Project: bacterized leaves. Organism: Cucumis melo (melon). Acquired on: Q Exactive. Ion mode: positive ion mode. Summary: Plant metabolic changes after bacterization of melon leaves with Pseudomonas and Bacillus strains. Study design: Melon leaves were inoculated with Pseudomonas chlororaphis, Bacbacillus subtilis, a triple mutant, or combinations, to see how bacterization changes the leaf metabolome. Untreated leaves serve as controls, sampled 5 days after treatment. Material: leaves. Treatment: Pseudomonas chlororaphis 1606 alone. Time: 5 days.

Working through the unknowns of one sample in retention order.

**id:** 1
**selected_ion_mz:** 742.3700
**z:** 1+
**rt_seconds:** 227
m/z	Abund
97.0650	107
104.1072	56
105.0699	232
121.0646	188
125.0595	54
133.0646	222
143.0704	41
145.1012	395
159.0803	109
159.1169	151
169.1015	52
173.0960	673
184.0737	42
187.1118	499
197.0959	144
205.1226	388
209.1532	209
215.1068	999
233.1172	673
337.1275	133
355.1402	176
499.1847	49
Formula candidates: C29H60NO20+ 0.22. By mass alone: 169.1015 C13H13+, 159.1169 C12H15+, 145.1012 C11H13+, 105.0699 C8H9+, 104.1072 C5H14NO+, 97.0650 C6H9O+.

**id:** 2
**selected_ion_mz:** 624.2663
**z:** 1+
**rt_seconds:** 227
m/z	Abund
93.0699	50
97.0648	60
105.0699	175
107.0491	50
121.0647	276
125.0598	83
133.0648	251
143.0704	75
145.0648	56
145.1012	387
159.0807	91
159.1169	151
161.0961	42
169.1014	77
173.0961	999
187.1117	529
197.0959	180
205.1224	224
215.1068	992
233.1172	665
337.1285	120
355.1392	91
Formula candidates: C30H42NO13+ 0.69. Top candidate: [M+NH4]+ of C30H38O13. Under C30H42NO13+: fragments: 355.1392 C17H23O8+, 337.1285 C17H21O7+, 233.1172 C14H17O3+, 215.1068 C14H15O2+, 205.1224 C13H17O2+, 197.0959 C14H13O+, 187.1117 C13H15O+, 173.0961 C12H13O+, 169.1014 C13H13+, 161.0961 C11H13O+, 159.1169 C12H15+, 159.0807 C11H11O+, 145.1012 C11H13+, 145.0648 C10H9O+, 143.0704 C7H11O3+, 133.0648 C9H9O+, 125.0598 C7H9O2+, 121.0647 C8H9O+, 107.0491 C7H7O+, 105.0699 C8H9+, 97.0648 C6H9O+, 93.0699 C7H9+.

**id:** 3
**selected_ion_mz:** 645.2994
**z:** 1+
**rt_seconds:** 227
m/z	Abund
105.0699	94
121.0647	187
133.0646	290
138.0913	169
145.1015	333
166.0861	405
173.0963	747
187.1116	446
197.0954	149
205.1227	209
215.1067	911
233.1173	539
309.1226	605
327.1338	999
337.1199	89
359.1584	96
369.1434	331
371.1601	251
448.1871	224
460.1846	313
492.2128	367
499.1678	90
By mass alone: 145.1015 C11H13+, 138.0913 C8H12NO+, 121.0647 C8H9O+, 105.0699 C8H9+.

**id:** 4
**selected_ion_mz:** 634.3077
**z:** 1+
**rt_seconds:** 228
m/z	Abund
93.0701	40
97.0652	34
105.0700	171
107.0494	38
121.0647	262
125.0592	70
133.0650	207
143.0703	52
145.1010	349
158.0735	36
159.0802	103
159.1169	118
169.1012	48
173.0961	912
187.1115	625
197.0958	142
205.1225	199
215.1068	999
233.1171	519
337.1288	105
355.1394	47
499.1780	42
Formula candidates: C29H48NO14+ 0.75. Top candidate: [M+NH4]+ of C29H44O14. Under C29H48NO14+: fragments: 355.1394 C17H23O8+, 337.1288 C17H21O7+, 233.1171 C14H17O3+, 215.1068 C14H15O2+, 205.1225 C13H17O2+, 197.0958 C14H13O+, 187.1115 C13H15O+, 173.0961 C12H13O+, 169.1012 C13H13+, 159.1169 C12H15+, 159.0802 C11H11O+, 145.1010 C11H13+, 143.0703 C7H11O3+, 133.0650 C9H9O+, 125.0592 C7H9O2+, 121.0647 C8H9O+, 105.0700 C8H9+, 93.0701 C7H9+.

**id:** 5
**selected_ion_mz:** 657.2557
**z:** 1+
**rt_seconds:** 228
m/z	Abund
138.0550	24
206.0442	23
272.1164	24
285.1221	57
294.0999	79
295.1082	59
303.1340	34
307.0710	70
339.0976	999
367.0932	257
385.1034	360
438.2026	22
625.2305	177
Tentative composition C35H37N4O9+. Class: Tetrapyrroles and derivatives. (p = 0.77).
Peaks:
- 295.1082 C17H15N2O3+
- 307.0710 C17H11N2O4+
- 339.0976 C18H15N2O5+
- 367.0932 C19H15N2O6+
- 385.1034 C19H17N2O7+
- 625.2305 C34H33N4O8+ loss of CH4O

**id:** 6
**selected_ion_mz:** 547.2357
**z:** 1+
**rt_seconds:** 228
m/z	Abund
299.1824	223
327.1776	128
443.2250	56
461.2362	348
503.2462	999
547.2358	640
Tentative composition C23H40NaO13+. (p = 0.59).
Peaks:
- 299.1824 C14H28NaO5+
- 327.1776 C15H28NaO6+
- 443.2250 C20H36NaO9+
- 461.2362 C20H38NaO10+ loss of C3H2O3
- 503.2462 C22H40NaO11+ loss of CO2
- 547.2358 C23H40NaO13+ (precursor)

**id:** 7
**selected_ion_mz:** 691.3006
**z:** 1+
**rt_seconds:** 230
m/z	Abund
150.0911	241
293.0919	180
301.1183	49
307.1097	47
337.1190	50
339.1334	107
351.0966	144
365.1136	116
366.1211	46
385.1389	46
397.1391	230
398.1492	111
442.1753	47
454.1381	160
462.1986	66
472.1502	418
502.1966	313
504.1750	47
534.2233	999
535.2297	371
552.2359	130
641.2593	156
Tentative composition C36H43N4O10+. (p = 0.59).
Peaks:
- 150.0911 C9H12NO+
- 293.0919 C17H13N2O3+
- 301.1183 C16H17N2O4+
- 307.1097 C6H19N4O10+
- 337.1190 C19H17N2O4+
- 339.1334 C19H19N2O4+
- 351.0966 C19H15N2O5+
- 365.1136 C20H17N2O5+
- 385.1389 C20H21N2O6+
- 397.1391 C21H21N2O6+
- 398.1492 C24H20N3O3+
- 442.1753 C26H24N3O4+
- 454.1381 C26H20N3O5+
- 472.1502 C26H22N3O6+
- 502.1966 C28H28N3O6+
- 504.1750 C27H26N3O7+
- 534.2233 C29H32N3O7+
- 535.2297 C26H35N2O10+
- 641.2593 C35H37N4O8+ loss of CH6O2

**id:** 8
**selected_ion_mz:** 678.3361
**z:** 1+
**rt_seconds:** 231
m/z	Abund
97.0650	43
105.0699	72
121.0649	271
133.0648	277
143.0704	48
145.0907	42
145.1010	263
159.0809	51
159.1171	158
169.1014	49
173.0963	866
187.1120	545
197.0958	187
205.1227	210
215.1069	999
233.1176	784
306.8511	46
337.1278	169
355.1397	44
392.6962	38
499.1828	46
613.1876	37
Formula candidates: C31H52NO15+ 0.17. By mass alone: 159.1171 C12H15+, 145.1010 C11H13+, 121.0649 C8H9O+, 105.0699 C8H9+.
